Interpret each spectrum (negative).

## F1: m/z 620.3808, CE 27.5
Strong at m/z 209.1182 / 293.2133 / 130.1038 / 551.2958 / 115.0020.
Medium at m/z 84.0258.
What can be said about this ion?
Best ion formula, uncertain: C34H54NO9-. Confidence 0.70.
Peak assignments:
209.1182: C12H17O3-
293.2133: C18H29O3-

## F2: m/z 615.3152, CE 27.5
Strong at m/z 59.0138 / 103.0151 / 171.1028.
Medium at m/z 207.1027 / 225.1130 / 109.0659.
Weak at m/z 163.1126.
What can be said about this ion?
Low-mass fragments fit 171.1028 C9H15O3-, 109.0659 C7H9O-, 59.0138 C2H3O2-. Formula candidates: C29H47N2O12- (84% of fragment height).

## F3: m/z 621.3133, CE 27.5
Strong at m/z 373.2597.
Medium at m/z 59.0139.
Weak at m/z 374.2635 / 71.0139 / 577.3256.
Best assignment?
C29H49O14-; most likely C29H50O14 as [M-H]-. No structure assigned. Confidence 0.71.
Peak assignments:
59.0139: C2H3O2-
71.0139: C3H3O2-
373.2597: C20H37O6-
577.3256: C28H49O12- (CO2 lost)

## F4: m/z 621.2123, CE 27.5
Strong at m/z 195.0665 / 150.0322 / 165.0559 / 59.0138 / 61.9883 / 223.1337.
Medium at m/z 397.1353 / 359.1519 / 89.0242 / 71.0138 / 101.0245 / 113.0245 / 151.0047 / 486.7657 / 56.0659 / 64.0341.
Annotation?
Low-mass fragments fit 113.0245 C5H5O3-, 101.0245 C4H5O3-, 89.0242 C3H5O3-, 71.0138 C3H3O2-, 59.0138 C2H3O2-. Often a marker: 89.0242 (lactate); isomers are possible.

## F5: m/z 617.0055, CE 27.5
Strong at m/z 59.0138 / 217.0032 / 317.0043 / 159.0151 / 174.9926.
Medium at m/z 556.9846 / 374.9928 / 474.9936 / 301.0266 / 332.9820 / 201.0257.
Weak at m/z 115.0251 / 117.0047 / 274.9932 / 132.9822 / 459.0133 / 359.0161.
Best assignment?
Losses from the precursor: C2H4O2 to 556.9846. Low-mass fragments fit 59.0138 C2H3O2-.

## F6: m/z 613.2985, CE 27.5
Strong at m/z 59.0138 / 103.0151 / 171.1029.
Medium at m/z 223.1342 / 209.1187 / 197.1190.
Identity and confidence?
Low-mass fragments fit 171.1029 C9H15O3-, 59.0138 C2H3O2-. Formula candidates: C29H45N2O12- (77% of fragment height).

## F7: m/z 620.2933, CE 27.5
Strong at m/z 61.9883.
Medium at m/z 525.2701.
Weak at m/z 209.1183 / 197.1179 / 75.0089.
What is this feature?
Formula candidates: C28H46NO14- (75% of fragment height). Under C28H46NO14-: fragment formulas: 525.2701 C27H41O10-, 209.1183 C12H17O3-, 197.1179 C11H17O3-, 75.0089 C2H3O3-.

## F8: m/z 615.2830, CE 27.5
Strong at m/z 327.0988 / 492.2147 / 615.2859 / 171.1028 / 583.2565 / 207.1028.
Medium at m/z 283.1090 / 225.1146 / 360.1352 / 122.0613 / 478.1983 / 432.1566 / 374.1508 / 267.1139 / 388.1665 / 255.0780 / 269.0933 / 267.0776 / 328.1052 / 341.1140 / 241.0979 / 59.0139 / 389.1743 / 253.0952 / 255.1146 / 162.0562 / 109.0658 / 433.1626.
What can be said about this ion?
Losses from the precursor: CH4O to 583.2565. Low-mass fragments fit 171.1028 C9H15O3-, 122.0613 C7H8NO-, 109.0658 C7H9O-, 59.0139 C2H3O2-. Formula candidates: C34H39N4O7- (97% of fragment height).

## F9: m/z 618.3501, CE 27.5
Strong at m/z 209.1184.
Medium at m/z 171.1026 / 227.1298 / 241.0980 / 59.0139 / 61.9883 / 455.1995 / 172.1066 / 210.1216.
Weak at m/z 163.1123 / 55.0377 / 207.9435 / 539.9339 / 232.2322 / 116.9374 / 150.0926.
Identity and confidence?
Low-mass fragments fit 150.0926 C9H12NO-, 59.0139 C2H3O2-.

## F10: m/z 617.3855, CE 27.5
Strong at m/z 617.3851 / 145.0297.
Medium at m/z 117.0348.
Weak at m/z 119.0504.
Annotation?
Tentatively 3-O-E-p-coumaroyl alphitolic acid, C=C(C)C1CCC2(C(=O)O)CCC3(C)C(CCC4C5(C)CC(O)C(OC(=O)C=Cc6ccc(O)cc6)C(C)(C)C5CCC43C)C12 or a related isomer (C39H54O6, [M-H]-). Confidence 0.66.
Chance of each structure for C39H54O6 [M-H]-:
0.10 3-O-cis-Coumaroylmaslinic acid, CC1(C)CCC2(C(=O)O)CCC3(C)C(=CCC4C5(C)CC(O)C(OC(=O)C=Cc6ccc(O)cc6)C(C)(C)C5CCC43C)C2C1
0.05 CC1CCC2(C(=O)O)CCC3(C)C(=CCC4C5(C)CC(O)C(OC(=O)C=Cc6ccc(O)cc6)C(C)(C)C5CCC43C)C2C1C
0.05 3-O-E-p-coumaroyl alphitolic acid, C=C(C)C1CCC2(C(=O)O)CCC3(C)C(CCC4C5(C)CC(O)C(OC(=O)C=Cc6ccc(O)cc6)C(C)(C)C5CCC43C)C12
0.04 CC1CC(C(=O)O)C2CCC3(C)C(=CCC4C5(C)CC(O)C(OC(=O)C=Cc6ccc(O)cc6)C(C)(C)C5CCC43C)C2C1C
0.76 other
Peak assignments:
117.0348: C8H5O-
119.0504: C8H7O-
145.0297: C9H5O2-
617.3851: C39H53O6- precursor

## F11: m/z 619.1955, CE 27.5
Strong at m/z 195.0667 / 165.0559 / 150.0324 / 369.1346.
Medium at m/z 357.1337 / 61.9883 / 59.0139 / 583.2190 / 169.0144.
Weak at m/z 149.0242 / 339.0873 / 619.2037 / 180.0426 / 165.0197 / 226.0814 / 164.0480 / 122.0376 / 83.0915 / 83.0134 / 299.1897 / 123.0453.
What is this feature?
Losses from the precursor: HCl to 583.2190. Low-mass fragments fit 59.0139 C2H3O2-.

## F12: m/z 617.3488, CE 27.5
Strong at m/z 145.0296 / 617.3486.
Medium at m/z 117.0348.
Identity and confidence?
C38H49O7-; most likely C38H50O7 as [M-H]-. No structure assigned. Confidence 0.85.
Peak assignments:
117.0348: C8H5O-
145.0296: C9H5O2-
617.3486: C38H49O7- precursor

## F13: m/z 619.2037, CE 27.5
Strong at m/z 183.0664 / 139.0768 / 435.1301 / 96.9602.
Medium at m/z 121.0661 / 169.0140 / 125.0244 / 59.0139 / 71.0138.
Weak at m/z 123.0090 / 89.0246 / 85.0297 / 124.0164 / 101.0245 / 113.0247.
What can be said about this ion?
Best ion formula, uncertain: C30H35O14-. Confidence 0.73.
Peak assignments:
59.0139: C2H3O2-
71.0138: C3H3O2-
85.0297: C4H5O2-
89.0246: C3H5O3-
101.0245: C4H5O3-
113.0247: C5H5O3-
121.0661: C8H9O-
125.0244: C6H5O3-
139.0768: C8H11O2-
169.0140: C7H5O5-
183.0664: C9H11O4-
435.1301: C21H23O10-

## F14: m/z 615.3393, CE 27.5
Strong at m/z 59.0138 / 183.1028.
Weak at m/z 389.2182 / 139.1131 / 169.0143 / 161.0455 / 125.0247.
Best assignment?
Formula candidates: C31H51O12- (98% of fragment height). Under C31H51O12-: main product ions: 389.2182 C19H33O8-, 183.1028 C10H15O3-, 169.0143 C7H5O5-, 161.0455 C6H9O5-, 139.1131 C9H15O-, 125.0247 C6H5O3-, 59.0138 C2H3O2-.

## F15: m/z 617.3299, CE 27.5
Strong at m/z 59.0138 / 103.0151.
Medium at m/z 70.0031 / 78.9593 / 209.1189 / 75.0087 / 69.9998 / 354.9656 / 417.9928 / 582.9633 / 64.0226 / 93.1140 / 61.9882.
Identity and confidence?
Low-mass fragments fit 75.0087 C2H3O3-, 59.0138 C2H3O2-.

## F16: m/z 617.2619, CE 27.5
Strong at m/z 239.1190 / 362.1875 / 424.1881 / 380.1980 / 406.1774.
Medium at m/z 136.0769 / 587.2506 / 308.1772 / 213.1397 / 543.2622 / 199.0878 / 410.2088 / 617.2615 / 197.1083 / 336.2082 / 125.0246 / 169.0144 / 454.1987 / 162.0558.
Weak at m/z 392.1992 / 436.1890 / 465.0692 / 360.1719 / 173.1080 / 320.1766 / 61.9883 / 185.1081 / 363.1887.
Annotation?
C33H37N4O8-; most likely C33H38N4O8 as [M-H]-. No structure assigned. Confidence 0.87.
Peak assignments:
125.0246: C6H5O3-
136.0769: C8H10NO-
162.0558: C9H8NO2-
169.0144: C7H5O5-
173.1080: C11H13N2-
185.1081: C12H13N2-
197.1083: C13H13N2-
199.0878: C12H11N2O-
213.1397: C14H17N2-
239.1190: C15H15N2O-
308.1772: C19H22N3O-
320.1766: C20H22N3O-
336.2082: C21H26N3O-
360.1719: C22H22N3O2-
362.1875: C22H24N3O2-
380.1980: C22H26N3O3-
392.1992: C23H26N3O3-
406.1774: C23H24N3O4-
410.2088: C23H28N3O4-
424.1881: C23H26N3O5-
436.1890: C24H26N3O5-
454.1987: C24H28N3O6-
543.2622: C31H35N4O5- (C2H2O3 lost)
587.2506: C32H35N4O7- (CH2O lost)
617.2615: C33H37N4O8- precursor

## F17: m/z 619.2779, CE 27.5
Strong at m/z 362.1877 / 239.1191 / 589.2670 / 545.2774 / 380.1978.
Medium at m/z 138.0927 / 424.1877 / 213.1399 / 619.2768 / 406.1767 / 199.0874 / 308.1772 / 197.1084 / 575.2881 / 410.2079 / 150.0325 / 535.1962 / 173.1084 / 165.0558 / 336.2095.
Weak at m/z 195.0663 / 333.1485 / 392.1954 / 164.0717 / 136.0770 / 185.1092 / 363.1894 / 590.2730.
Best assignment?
Losses from the precursor: CH2O to 589.2670, C2H2O3 to 545.2774. Low-mass fragments fit 173.1084 C11H13N2-, 138.0927 C8H12NO-.

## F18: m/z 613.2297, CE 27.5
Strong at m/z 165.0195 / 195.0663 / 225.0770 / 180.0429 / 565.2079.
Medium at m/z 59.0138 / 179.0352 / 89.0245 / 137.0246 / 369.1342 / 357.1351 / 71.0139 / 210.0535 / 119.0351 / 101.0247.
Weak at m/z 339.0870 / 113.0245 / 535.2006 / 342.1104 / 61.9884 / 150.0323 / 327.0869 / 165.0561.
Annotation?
C32H37O12-; most likely C32H38O12 as [M-H]-. No structure assigned. Confidence 0.98.
Chance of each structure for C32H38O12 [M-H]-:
0.09 buddlenol C, COc1cc(C(O)C(CO)Oc2c(OC)cc(C3OCC4C(c5cc(OC)c(O)c(OC)c5)OCC34)cc2OC)ccc1O
0.07 COc1cc(C(O)C(CO)Oc2c(OC)cc(C3Oc4c(OC)cc(C=CCO)cc4C3CO)cc2OC)cc(OC)c1O (in silico)
0.84 other
Peak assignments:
59.0138: C2H3O2-
71.0139: C3H3O2-
89.0245: C3H5O3-
101.0247: C4H5O3-
113.0245: C5H5O3-
119.0351: C4H7O4-
137.0246: C7H5O3-
165.0195: C8H5O4-
165.0561: C9H9O3-
179.0352: C9H7O4-
180.0429: C9H8O4-•
195.0663: C10H11O4-
210.0535: C10H10O5-•
225.0770: C11H13O5-
327.0869: C18H15O6-
339.0870: C19H15O6-
357.1351: C20H21O6-
369.1342: C21H21O6-
565.2079: C31H33O10- (CH4O2 lost)

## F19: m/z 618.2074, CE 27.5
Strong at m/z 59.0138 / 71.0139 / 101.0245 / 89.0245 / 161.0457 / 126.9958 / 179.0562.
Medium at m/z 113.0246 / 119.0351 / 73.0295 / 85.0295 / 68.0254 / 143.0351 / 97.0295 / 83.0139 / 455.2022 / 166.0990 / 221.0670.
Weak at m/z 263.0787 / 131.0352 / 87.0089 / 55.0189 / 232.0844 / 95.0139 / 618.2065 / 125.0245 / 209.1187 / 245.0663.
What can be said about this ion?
Low-mass fragments fit 166.0990 C8H12N3O-, 131.0352 C5H7O4-, 119.0351 C4H7O4-, 113.0246 C5H5O3-, 101.0245 C4H5O3-, 97.0295 C5H5O2-, 89.0245 C3H5O3-, 87.0089 C3H3O3-, 85.0295 C4H5O2-, 83.0139 C4H3O2-, 73.0295 C3H5O2-, 71.0139 C3H3O2-, 68.0254 C2H2N3-, 59.0138 C2H3O2-, 55.0189 C3H3O-. Often a marker: 113.0246 (hexuronic acid or hexose fragment), 89.0245 (lactate); isomers are possible.

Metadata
Study organism: Stachyurus yunnanensis
MS platform: Q Exactive
Title: Reference metabolome of Stachyurus yunnanensis, several tissues, redundant spectra removed
